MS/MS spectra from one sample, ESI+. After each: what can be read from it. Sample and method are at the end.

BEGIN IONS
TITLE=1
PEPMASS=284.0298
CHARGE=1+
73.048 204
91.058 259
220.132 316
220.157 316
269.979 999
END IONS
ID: Likely inorganic or metal-containing ion. A better scan would help confirm this. (p = 0.77). Retention 14.8 min.

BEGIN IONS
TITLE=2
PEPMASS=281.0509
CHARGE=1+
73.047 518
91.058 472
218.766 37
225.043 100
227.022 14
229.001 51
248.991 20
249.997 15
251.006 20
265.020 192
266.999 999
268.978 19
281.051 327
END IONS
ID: Likely siloxane background ion. (p = 0.95). Retention 14.9 min.

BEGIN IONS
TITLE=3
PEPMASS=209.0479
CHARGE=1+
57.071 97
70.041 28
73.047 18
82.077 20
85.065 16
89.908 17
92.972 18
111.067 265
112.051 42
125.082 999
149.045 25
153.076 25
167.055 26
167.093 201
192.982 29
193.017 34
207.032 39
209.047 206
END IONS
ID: Fragments with one fitting formula: 111.067 C4H7N4+. Retention 14.9 min.

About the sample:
Source given for the study: environmental samples
Instrument: Q Exactive
Sample metadata: method: LC-MS/MS positive mode, Q Exactive; setting: CTD cast seawater; material: seawater dissolved organic matter (PPL extract)
Title: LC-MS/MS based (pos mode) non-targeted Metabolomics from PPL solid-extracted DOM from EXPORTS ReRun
Tags: dom, EXPORTS, Marine Metabolomics
